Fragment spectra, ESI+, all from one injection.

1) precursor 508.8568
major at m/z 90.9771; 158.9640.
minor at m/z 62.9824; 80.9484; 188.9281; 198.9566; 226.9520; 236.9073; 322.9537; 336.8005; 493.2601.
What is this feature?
Likely inorganic or metal-containing ion. Confidence 0.80. It comes off at 79.5 min.

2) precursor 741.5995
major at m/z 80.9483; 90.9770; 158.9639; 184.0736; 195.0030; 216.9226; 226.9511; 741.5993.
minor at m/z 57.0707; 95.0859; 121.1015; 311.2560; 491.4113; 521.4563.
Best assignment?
The ion is C45H82NaO6+. Much of the strong signal is not assigned to this ion. It comes off at 79.6 min.

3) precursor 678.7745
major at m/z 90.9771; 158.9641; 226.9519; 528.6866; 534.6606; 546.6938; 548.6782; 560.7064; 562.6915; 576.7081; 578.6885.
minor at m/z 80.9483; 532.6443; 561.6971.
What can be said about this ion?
Likely inorganic or metal-containing ion. Confidence 0.80. It comes off at 79.7 min.

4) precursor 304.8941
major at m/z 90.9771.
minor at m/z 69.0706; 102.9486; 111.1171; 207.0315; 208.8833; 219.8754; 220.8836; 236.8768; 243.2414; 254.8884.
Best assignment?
Likely inorganic or metal-containing ion. Confidence 0.65. It comes off at 79.7 min.

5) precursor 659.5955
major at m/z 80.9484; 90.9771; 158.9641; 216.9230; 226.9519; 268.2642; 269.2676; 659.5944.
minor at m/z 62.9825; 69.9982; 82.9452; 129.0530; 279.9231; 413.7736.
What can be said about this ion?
Likely inorganic or metal-containing ion. Confidence 0.80. It comes off at 79.7 min.

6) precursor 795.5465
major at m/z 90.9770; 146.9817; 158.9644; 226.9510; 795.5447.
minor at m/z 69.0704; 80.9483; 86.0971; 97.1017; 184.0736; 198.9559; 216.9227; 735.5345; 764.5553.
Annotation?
By mass alone: 97.1017 C7H13+, 86.0971 C5H12N+, 69.0704 C5H9+. It comes off at 79.8 min.

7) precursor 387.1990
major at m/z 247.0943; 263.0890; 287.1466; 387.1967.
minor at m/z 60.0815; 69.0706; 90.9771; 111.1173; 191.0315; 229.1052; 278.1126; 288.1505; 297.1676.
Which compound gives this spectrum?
By mass alone: 111.1173 C8H15+, 69.0706 C5H9+, 60.0815 C3H10N+. It comes off at 79.8 min.

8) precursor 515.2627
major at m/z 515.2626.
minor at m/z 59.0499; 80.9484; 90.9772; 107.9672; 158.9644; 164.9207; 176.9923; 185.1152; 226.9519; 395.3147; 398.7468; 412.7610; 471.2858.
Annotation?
By mass alone: 59.0499 C3H7O+. It comes off at 79.8 min.

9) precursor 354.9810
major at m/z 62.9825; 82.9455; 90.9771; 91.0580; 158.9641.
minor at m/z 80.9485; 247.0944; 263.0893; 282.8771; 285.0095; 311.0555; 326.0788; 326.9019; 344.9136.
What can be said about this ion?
No annotation. It comes off at 79.9 min.

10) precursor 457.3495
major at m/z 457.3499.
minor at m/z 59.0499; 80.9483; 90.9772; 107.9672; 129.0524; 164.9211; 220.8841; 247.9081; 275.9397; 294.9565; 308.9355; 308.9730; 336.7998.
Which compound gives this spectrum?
By mass alone: 59.0499 C3H7O+. It comes off at 79.9 min.

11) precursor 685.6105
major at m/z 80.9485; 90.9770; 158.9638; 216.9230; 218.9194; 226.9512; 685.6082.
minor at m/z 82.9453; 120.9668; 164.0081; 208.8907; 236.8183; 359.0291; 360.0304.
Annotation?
Likely inorganic or metal-containing ion. Confidence 0.80. It comes off at 80.0 min.

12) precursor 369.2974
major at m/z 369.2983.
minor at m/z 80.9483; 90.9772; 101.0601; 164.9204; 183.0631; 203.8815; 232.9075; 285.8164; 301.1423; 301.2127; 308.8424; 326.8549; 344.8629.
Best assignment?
By mass alone: 101.0601 C5H9O2+. It comes off at 80.0 min.

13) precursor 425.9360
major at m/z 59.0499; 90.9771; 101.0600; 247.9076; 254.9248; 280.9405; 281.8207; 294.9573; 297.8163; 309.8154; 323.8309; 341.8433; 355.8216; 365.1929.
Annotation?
Likely inorganic or metal-containing ion. Confidence 0.80. It comes off at 80.0 min.

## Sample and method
Species: Bathymodiolus azoricus
Mass spectrometer: Q Exactive
Preparation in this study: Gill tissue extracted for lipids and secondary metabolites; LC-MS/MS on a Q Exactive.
Material: gill tissue
Dataset: Bathymodiolus comp
Tags: metabolomics
